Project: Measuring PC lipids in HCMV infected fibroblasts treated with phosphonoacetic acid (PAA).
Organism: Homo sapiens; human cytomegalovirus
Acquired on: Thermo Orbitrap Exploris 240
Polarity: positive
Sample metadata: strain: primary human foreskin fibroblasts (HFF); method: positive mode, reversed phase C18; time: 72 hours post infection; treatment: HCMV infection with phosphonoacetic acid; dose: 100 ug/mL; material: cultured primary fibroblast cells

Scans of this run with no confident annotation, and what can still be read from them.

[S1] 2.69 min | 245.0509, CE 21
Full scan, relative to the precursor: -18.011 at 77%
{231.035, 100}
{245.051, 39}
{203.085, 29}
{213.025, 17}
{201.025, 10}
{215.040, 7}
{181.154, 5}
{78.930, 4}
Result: Losses from the precursor: CH4O to 213.025. Candidate ion formulas, none certain: C10H14ClN2OS+, score 0.72; C9H14N2O2PS+, score 0.09. Top candidate: [M+H]+ of C10H13ClN2OS. If C10H14ClN2OS+: fragments: 231.035 C9H12ClN2OS+, 215.040 C9H12ClN2S+, 213.025 C9H10ClN2S+, 201.025 C8H10ClN2S+.

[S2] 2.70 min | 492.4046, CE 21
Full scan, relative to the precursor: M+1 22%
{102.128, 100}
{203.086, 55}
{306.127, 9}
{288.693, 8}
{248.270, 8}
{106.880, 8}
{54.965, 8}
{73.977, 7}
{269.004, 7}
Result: Tentative composition C30H54NO4+. This scan alone may not settle the call.
Assigned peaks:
  102.128 C6H16N+

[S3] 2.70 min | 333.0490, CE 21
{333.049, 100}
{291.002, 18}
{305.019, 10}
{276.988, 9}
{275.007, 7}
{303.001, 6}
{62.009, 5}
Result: Reads as metal adduct ion.

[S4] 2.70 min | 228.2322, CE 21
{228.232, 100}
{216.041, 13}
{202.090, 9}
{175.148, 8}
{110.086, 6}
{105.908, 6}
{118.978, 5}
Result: Tentative composition C14H30NO+. This scan alone may not settle the call.

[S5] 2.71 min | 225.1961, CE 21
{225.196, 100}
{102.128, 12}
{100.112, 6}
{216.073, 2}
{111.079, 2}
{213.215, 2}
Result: Likely formula C13H24N2O ([M+H]+, ion C13H25N2O+). The spectrum may be mixed.
Assigned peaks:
  225.196 precursor
  102.128 C6H16N+
  100.112 C6H14N+
Candidates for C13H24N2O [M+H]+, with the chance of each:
  0.48 Dicyclohexylurea, O=C(NC1CCCCC1)NC1CCCCC1
  0.52 none of these

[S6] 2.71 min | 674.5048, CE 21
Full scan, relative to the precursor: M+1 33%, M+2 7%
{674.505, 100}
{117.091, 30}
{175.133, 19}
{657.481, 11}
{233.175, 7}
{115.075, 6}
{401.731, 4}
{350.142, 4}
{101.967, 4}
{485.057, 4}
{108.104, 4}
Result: [M+NH4]+ of C33H68O12; best candidate, uncertain: PPG (11), CC(O)COC(C)COC(C)COC(C)COC(C)COC(C)COC(C)COC(C)COC(C)COC(C)COC(C)CO. Class: Organooxygen compounds.
Assigned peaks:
  674.505 precursor
  233.175 C12H25O4+
  175.133 C9H19O3+
  117.091 C6H13O2+
  115.075 C6H11O2+
Candidates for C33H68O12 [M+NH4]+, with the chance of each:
  0.67 PPG (11), CC(O)COC(C)COC(C)COC(C)COC(C)COC(C)COC(C)COC(C)COC(C)COC(C)COC(C)CO
  0.33 none of these

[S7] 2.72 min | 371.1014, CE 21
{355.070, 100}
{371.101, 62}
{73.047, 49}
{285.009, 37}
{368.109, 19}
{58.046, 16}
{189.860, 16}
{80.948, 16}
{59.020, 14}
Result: Reads as siloxane background ion.

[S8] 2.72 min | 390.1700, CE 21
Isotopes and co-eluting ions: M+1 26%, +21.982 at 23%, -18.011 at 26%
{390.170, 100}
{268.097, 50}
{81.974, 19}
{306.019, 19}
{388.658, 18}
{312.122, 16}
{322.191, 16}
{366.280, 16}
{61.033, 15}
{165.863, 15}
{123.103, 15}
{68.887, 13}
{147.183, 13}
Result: Tentative composition C24H24NO4+. This scan alone may not settle the call.

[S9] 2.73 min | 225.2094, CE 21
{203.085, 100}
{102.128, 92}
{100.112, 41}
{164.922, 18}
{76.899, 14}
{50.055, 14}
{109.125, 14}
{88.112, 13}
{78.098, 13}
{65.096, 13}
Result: Unassigned. The spectrum may be mixed.

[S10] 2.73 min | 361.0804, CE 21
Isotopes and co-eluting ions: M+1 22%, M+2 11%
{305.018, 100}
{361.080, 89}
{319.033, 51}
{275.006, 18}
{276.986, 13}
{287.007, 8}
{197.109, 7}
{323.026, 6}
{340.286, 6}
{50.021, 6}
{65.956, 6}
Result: Reads as metal adduct ion.

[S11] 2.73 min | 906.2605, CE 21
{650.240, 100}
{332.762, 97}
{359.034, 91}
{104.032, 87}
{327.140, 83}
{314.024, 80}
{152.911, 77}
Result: Reads as siloxane background ion. This scan alone may not settle the call.

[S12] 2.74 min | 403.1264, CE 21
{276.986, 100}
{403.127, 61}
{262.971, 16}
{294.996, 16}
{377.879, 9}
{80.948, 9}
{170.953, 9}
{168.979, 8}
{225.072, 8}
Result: Reads as metal adduct ion.

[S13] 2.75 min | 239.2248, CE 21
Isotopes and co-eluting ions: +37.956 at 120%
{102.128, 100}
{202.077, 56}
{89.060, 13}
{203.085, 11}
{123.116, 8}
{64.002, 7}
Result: Unknown.

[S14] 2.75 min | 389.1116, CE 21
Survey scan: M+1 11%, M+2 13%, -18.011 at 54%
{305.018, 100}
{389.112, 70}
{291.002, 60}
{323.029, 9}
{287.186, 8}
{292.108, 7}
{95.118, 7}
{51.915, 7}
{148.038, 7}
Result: Reads as metal adduct ion.

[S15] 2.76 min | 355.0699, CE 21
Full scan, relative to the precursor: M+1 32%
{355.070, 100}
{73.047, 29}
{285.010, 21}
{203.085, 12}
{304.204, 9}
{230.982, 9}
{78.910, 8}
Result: Reads as siloxane background ion.

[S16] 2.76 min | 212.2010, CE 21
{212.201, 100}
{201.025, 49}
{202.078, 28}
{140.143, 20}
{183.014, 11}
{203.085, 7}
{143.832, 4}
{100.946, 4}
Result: The ion is C13H26NO+. This scan alone may not settle the call.

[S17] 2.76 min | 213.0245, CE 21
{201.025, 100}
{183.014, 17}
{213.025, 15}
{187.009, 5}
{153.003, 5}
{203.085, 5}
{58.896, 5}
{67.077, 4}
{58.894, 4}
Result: Losses from the precursor: CH2O to 183.014. Candidate ion formulas, none certain: C6H13O4S2+, score 0.48; C9H10ClN2S+, score 0.29.

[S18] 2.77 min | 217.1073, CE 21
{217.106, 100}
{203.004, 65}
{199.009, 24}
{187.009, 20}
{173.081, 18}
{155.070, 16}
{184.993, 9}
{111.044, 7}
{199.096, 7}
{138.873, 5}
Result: No annotation. The spectrum may be mixed.

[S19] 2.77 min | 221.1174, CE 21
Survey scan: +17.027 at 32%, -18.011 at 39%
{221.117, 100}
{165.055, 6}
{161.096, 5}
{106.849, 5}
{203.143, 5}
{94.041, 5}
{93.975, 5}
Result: Tentative composition C13H17O3+.
Assigned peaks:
  221.117 precursor
  165.055 C9H9O3+
  161.096 C11H13O+
  94.041 C6H6O+•

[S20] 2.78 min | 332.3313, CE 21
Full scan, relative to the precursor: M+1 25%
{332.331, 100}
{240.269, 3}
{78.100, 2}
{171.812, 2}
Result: Tentatively Benzyl-dimethyl-tetradecylammonium, CCCCCCCCCCCCCC[N+](C)(C)Cc1ccccc1 or a related isomer (C23H42N, [M]+).

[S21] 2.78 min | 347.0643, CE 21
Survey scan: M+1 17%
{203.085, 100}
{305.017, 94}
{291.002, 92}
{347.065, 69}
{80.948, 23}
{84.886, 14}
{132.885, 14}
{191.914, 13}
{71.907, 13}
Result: Losses from the precursor: C3H6 to 305.017, C4H8 to 291.002. Candidate ion formulas, none certain: C18H20BrO2+, score 0.41.

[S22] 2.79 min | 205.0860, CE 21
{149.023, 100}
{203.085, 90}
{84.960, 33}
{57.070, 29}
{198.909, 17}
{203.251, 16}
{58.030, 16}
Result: Tentative composition C12H13O3+.

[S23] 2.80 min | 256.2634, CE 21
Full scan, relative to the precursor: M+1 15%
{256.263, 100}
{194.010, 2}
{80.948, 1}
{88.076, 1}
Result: The ion is C16H34NO+. This scan alone may not settle the call.

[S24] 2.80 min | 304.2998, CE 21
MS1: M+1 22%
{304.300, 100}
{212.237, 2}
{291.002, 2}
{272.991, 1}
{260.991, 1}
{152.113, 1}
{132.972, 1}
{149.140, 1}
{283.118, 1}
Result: Tentatively Benzododecinium, CCCCCCCCCCCC[N+](C)(C)Cc1ccccc1 or a related isomer (C21H38N, [M]+).

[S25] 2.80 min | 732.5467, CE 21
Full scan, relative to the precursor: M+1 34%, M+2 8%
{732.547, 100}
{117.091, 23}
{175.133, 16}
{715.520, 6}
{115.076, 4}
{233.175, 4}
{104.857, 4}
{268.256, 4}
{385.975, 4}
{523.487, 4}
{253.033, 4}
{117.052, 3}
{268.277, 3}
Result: [M+NH4]+ of C36H74O13; best candidate, uncertain: PPG (12), CC(O)COC(C)COC(C)COC(C)COC(C)COC(C)COC(C)COC(C)COC(C)COC(C)COC(C)COC(C)CO.
Assigned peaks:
  732.547 precursor
  715.520 C36H75O13+
  233.175 C12H25O4+
  175.133 C9H19O3+
  117.091 C6H13O2+
  115.076 C6H11O2+
Candidates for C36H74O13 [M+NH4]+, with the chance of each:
  0.64 PPG (12), CC(O)COC(C)COC(C)COC(C)COC(C)COC(C)COC(C)COC(C)COC(C)COC(C)COC(C)COC(C)CO
  0.36 none of these

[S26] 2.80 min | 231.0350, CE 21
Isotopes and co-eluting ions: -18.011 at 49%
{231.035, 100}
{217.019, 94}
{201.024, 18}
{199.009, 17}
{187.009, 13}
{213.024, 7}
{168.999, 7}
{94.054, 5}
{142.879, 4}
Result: Reads as metal adduct ion.

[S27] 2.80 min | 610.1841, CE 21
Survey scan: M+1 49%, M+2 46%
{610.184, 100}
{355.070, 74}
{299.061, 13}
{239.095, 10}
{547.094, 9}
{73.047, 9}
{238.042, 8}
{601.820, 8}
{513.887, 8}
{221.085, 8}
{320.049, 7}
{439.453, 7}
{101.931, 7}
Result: Reads as siloxane background ion. This scan alone may not settle the call.

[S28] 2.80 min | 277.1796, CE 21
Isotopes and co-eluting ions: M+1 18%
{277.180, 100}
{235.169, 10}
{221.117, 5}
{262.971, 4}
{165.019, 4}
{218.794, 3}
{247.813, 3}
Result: Tentative composition C17H25O3+.
Assigned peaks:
  277.180 precursor
  235.169 C15H23O2+
  221.117 C13H17O3+

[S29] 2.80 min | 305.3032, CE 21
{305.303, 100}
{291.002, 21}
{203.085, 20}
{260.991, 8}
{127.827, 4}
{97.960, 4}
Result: The ion is C21H38N+. The selected precursor is its M+1 isotope peak.
